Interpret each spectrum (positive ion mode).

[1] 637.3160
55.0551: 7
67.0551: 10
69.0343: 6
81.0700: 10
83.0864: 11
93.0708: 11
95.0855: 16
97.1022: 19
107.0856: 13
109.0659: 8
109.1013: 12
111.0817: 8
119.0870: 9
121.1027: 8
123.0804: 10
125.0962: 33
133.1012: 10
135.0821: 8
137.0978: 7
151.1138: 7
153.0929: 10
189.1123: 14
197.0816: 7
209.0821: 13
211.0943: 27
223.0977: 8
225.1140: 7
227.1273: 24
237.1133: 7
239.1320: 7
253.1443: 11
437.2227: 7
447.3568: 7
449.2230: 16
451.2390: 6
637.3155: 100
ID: Fragments with one fitting formula: 133.1012 C10H13+, 109.1013 C8H13+, 109.0659 C7H9O+, 107.0856 C8H11+, 97.1022 C7H13+, 95.0855 C7H11+, 93.0708 C7H9+, 83.0864 C6H11+, 81.0700 C6H9+, 69.0343 C4H5O+, 67.0551 C5H7+, 55.0551 C4H7+. No formula scored well. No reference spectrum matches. Retention 4.9 min.

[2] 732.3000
117.0335: 3
125.0961: 3
137.0598: 16 = C8H9O2+
145.0285: 30 = C9H5O2+
146.0318: 2
151.0757: 3
163.0752: 2
177.0547: 100 = C10H9O3+
178.0581: 11
189.0938: 3
189.1147: 2
203.1069: 4
227.1274: 4 = C12H19O4+
247.0593: 2
327.1585: 2
447.3456: 3
ID: Tentatively COc1cc(C=CC(=O)OCC(Cc2ccc(O)c(OC)c2)C(COC(=O)C=Cc2ccc(O)c(OC)c2)Cc2ccc(O)c(OC)c2)ccc1O (C40H42O12, [M+NH4]+). Retention 4.8 min.
Possible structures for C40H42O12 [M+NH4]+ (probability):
  COc1cc(C=CC(=O)OCC(Cc2ccc(O)c(OC)c2)C(COC(=O)C=Cc2ccc(O)c(OC)c2)Cc2ccc(O)c(OC)c2)ccc1O 0.63
  COc1ccc(C=CC(=O)OCC(Cc2ccc(O)c(OC)c2)C(COC(=O)C=Cc2ccc(O)c(OC)c2)Cc2ccc(O)c(OC)c2)cc1O 0.07
  none of these 0.30

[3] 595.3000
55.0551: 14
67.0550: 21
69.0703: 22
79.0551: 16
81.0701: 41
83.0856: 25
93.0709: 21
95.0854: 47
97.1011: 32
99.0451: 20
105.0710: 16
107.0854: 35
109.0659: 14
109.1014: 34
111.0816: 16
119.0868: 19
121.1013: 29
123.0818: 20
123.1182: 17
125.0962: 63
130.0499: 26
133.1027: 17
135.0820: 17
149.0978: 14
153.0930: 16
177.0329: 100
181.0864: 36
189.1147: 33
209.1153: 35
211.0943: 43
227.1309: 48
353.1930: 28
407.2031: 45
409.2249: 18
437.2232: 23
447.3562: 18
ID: Fragments with one fitting formula: 130.0499 C5H8NO3+, 121.1013 C9H13+, 111.0816 C7H11O+, 109.1014 C8H13+, 109.0659 C7H9O+, 107.0854 C8H11+, 105.0710 C8H9+, 99.0451 C5H7O2+, 97.1011 C7H13+, 95.0854 C7H11+, 93.0709 C7H9+, 83.0856 C6H11+, 81.0701 C6H9+, 79.0551 C6H7+, 69.0703 C5H9+, 67.0550 C5H7+, 55.0551 C4H7+. No formula scored well. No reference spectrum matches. Retention 4.8 min.

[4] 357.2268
55.0546: 26 = C4H7+
57.0703: 100 = C4H9+
67.0545: 23 = C5H7+
69.0701: 17 = C5H9+
71.0499: 10 = C4H7O+
71.0863: 10 = C5H11+
81.0700: 30 = C6H9+
83.0856: 94 = C6H11+
93.0699: 18 = C7H9+
95.0855: 36 = C7H11+
97.1021: 10 = C7H13+
99.0440: 16 = C5H7O2+
99.0804: 15 = C6H11O+
105.0708: 11 = C8H9+
107.0854: 18 = C8H11+
109.1012: 35 = C8H13+
111.0804: 52 = C7H11O+
119.0857: 14 = C9H11+
121.1011: 22 = C9H13+
123.0818: 12
125.0962: 24
127.1118: 45 = C8H15O+
129.0910: 12 = C7H13O2+
133.0650: 15 = C9H9O+
133.1015: 16 = C10H13+
135.1168: 14 = C10H15+
147.1174: 14 = C11H15+
153.0913: 16 = C9H13O2+
157.0880: 16
161.1324: 12 = C12H17+
175.0965: 58 = C8H15O4+
207.1410: 10
213.1151: 14
305.2144: 10
339.2281: 29
340.2308: 13
ID: Best ion formula, uncertain: C19H33O6+. Retention 4.8 min.

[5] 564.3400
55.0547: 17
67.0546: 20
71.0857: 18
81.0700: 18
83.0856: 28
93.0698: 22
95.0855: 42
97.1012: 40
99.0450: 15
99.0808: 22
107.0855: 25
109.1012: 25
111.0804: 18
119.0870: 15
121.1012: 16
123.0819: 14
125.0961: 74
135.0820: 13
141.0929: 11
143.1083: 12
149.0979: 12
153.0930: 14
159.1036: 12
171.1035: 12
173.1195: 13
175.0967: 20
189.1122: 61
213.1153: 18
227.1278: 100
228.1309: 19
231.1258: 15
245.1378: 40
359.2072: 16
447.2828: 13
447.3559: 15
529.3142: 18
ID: Fragments with one fitting formula: 121.1012 C9H13+, 109.1012 C8H13+, 107.0855 C8H11+, 99.0450 C5H7O2+, 97.1012 C7H13+, 95.0855 C7H11+, 93.0698 C7H9+, 83.0856 C6H11+, 81.0700 C6H9+, 71.0857 C5H11+, 67.0546 C5H7+, 55.0547 C4H7+. Candidate ion formulas, none certain: C27H50NO11+ (score 0.12, explains 92%). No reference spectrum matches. Retention 4.9 min.

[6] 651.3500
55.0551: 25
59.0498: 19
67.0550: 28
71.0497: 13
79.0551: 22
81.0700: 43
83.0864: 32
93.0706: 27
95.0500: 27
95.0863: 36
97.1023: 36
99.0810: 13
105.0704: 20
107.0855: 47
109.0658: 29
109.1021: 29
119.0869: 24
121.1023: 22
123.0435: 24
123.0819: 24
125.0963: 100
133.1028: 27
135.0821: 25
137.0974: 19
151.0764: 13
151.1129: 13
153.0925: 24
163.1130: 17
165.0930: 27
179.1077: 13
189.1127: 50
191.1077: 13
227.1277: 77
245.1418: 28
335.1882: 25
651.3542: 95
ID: Fragments with one fitting formula: 151.1129 C10H15O+, 151.0764 C9H11O2+, 121.1023 C9H13+, 109.1021 C8H13+, 109.0658 C7H9O+, 107.0855 C8H11+, 105.0704 C8H9+, 99.0810 C6H11O+, 97.1023 C7H13+, 95.0863 C7H11+, 95.0500 C6H7O+, 93.0706 C7H9+, 83.0864 C6H11+, 81.0700 C6H9+, 79.0551 C6H7+, 71.0497 C4H7O+, 67.0550 C5H7+, 59.0498 C3H7O+, 55.0551 C4H7+. No formula scored well. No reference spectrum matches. Retention 4.8 min.

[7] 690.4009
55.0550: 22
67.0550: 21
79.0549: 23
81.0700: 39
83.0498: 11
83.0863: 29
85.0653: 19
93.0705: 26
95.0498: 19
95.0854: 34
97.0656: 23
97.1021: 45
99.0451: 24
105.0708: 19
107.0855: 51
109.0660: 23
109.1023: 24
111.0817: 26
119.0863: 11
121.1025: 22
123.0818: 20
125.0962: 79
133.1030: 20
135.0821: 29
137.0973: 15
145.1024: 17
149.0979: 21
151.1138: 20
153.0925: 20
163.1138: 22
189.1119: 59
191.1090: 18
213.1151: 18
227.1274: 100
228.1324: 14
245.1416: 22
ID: Fragments with one fitting formula: 119.0863 C9H11+, 109.1023 C8H13+, 107.0855 C8H11+, 105.0708 C8H9+, 99.0451 C5H7O2+, 97.1021 C7H13+, 97.0656 C6H9O+, 95.0854 C7H11+, 95.0498 C6H7O+, 93.0705 C7H9+, 85.0653 C5H9O+, 83.0863 C6H11+, 83.0498 C5H7O+, 81.0700 C6H9+, 79.0549 C6H7+, 67.0550 C5H7+, 55.0550 C4H7+. No formula scored well. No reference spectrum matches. Retention 4.8 min.

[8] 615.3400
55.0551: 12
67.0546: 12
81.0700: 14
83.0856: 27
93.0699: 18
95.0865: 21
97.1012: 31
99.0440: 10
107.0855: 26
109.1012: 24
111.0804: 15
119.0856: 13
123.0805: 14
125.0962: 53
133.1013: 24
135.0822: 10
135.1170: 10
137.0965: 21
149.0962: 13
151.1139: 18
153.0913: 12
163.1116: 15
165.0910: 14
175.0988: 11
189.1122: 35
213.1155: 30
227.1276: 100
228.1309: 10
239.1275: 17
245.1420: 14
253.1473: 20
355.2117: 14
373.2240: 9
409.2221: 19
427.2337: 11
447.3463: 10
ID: Fragments with one fitting formula: 135.1170 C10H15+, 133.1013 C10H13+, 119.0856 C9H11+, 109.1012 C8H13+, 107.0855 C8H11+, 97.1012 C7H13+, 95.0865 C7H11+, 93.0699 C7H9+, 83.0856 C6H11+, 81.0700 C6H9+, 67.0546 C5H7+, 55.0551 C4H7+. No formula scored well. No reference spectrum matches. Retention 4.9 min.

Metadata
Sample origin: Homo sapiens
Mass spectrometer: Q Exactive
Preparation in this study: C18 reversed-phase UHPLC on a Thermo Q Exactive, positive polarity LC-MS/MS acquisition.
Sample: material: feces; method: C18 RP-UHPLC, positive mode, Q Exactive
Dataset: ONR HumanStudy
Tags: Sleep
MassIVE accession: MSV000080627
